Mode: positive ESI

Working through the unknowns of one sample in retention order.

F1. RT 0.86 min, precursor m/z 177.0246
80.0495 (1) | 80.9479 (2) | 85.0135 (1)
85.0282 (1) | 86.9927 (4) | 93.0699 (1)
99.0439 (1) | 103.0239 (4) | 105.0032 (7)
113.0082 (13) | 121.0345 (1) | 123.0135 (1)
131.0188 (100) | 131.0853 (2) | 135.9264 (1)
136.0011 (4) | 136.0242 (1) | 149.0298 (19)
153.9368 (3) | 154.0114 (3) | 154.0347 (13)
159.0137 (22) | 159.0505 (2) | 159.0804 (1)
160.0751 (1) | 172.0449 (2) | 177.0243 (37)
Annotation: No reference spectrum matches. Formula: undetermined.

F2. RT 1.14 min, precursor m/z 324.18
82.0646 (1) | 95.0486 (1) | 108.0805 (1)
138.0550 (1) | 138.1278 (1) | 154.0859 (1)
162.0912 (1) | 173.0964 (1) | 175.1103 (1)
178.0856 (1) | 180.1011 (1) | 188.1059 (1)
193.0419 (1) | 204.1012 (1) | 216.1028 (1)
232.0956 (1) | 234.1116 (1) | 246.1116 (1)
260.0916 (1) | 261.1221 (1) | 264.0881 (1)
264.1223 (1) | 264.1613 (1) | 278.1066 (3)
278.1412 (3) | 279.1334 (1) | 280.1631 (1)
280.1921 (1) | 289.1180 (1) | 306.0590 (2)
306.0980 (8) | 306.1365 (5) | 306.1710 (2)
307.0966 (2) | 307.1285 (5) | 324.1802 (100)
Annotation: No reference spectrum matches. Formula: undetermined. Fragments with one fitting formula: 154.0859 C8H12NO2+, 138.1278 C9H16N+, 138.0550 C7H8NO2+, 108.0805 C7H10N+, 82.0646 C5H8N+.

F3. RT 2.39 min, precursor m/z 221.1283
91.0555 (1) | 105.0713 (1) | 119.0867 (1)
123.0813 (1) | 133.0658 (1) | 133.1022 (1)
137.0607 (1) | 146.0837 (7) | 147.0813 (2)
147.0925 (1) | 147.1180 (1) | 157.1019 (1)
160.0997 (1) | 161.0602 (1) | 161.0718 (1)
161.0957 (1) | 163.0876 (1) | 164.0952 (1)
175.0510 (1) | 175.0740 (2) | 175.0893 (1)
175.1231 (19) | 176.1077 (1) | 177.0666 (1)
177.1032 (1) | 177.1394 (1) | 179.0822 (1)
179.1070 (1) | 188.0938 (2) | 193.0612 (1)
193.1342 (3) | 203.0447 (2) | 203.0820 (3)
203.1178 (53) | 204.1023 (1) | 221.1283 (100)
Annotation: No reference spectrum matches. Formula: undetermined.
